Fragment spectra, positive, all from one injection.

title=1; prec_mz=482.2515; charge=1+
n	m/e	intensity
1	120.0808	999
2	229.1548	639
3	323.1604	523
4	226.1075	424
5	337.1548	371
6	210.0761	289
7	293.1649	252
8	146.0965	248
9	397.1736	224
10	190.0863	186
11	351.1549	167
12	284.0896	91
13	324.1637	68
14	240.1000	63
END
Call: Ion formula probably C28H36NO6+. A better scan would help confirm this. Retention time: 5.0 min.

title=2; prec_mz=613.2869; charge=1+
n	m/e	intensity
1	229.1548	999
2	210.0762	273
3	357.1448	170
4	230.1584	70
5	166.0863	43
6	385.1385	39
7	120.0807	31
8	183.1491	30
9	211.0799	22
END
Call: Tentative formulas, best first: C31H41N4O9+ 0.08. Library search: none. Retention time: 5.1 min.

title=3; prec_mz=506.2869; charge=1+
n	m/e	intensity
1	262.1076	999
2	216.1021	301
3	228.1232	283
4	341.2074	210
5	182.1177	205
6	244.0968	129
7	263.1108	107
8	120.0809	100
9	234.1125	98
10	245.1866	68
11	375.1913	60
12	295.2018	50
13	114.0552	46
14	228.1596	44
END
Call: Ion C26H40N3O7+, likely [M+H]+ of C26H39N3O7; structure open. Retention time: 5.4 min.
Peak assignments: m/z 114.0552 C5H8NO2+ | m/z 182.1177 C10H16NO2+ | m/z 216.1021 C13H14NO2+ | m/z 228.1232 C11H18NO4+ | m/z 228.1596 C12H22NO3+ | m/z 234.1125 C13H16NO3+ | m/z 244.0968 C14H14NO3+ | m/z 245.1866 C12H25N2O3+ | m/z 262.1076 C14H16NO4+ | m/z 295.2018 C16H27N2O3+ | m/z 341.2074 C17H29N2O5+ (C9H11NO2 lost) | m/z 375.1913 C20H27N2O5+ (C6H13NO2 lost)

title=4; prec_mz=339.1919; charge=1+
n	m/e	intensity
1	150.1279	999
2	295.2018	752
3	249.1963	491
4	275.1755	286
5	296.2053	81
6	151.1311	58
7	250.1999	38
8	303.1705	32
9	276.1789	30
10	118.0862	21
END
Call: Neutral losses: CO2 to 295.2018, CH2O2 + H2O to 275.1755. Tentative formulas, best first: C17H27N2O5+ 0.73. The first would be C17H26N2O5 as [M+H]+. Assuming C17H27N2O5+: fragments: 295.2018 C16H27N2O3+, 275.1755 C16H23N2O2+, 249.1963 C15H25N2O+, 150.1279 C10H16N+. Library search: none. Retention time: 5.5 min.

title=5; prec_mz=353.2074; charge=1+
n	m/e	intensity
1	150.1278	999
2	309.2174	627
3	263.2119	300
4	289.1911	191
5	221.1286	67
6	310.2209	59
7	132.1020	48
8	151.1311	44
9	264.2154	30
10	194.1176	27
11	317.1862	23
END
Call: Ion C18H29N2O5+, likely [M+H]+ of C18H28N2O5; structure open. This ion alone may not settle the call. Retention time: 5.7 min.
Peak assignments: m/z 132.1020 C6H14NO2+ | m/z 150.1278 C10H16N+ | m/z 221.1286 C12H17N2O2+ (C6H12O3 lost) | m/z 263.2119 C16H27N2O+ (C2H2O4 lost) | m/z 289.1911 C17H25N2O2+ (CH2O2 + H2O lost) | m/z 309.2174 C17H29N2O3+ (CO2 lost)

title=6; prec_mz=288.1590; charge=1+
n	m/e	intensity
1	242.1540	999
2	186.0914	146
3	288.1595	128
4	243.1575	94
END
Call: Ion C17H22NO3+, likely [M+H]+ of C17H21NO3; structure open. Retention time: 5.8 min.
Peak assignments: m/z 186.0914 C12H12NO+ (C5H10O2 lost) | m/z 242.1540 C16H20NO+ (CH2O2 lost) | m/z 288.1595 C17H22NO3+ (precursor)

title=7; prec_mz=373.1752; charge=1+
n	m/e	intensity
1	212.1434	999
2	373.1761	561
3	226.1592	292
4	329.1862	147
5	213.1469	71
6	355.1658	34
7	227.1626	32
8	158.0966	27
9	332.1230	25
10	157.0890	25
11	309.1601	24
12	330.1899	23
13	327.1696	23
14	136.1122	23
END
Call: Neutral losses: CO2 to 329.1862. Tentative formulas, best first: C20H25N2O5+ 0.86. The first would be C20H24N2O5 as [M+H]+. Assuming C20H25N2O5+: fragment formulas: 329.1862 C19H25N2O3+, 226.1592 C16H20N+, 212.1434 C15H18N+. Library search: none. Retention time: 5.8 min.

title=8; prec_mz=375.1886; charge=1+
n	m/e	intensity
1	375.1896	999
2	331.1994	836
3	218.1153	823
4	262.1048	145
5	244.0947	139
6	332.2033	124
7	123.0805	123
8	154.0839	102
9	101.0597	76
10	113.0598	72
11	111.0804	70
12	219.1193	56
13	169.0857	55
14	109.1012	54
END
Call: Ion C18H28N2NaO5+, likely [M+Na]+ of C18H28N2O5; structure open. Retention time: 5.9 min.
Peak assignments: m/z 101.0597 C5H9O2+ | m/z 109.1012 C8H13+ | m/z 111.0804 C7H11O+ | m/z 113.0598 C6H9O2+ | m/z 123.0805 C8H11O+ | m/z 154.0839 C6H13NNaO2+ | m/z 169.0857 C9H13O3+ | m/z 218.1153 C11H17NNaO2+ (C7H11NO3 lost) | m/z 244.0947 C12H15NNaO3+ (C6H13NO2 lost) | m/z 262.1048 C12H17NNaO4+ (C6H11NO lost) | m/z 331.1994 C17H28N2NaO3+ (CO2 lost) | m/z 375.1896 C18H28N2NaO5+ (precursor)

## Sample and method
Species: Bacillus sp. YR335
Acquired on: Q Exactive
Sample metadata: medium: R2A; material: culture supernatant; method: C18 reverse phase, positive mode, Q Exactive; strain: Bacillus sp. YR335; extract: methanol-water (1:1)
Project: Populus trees 153 microbial isolates
Accession: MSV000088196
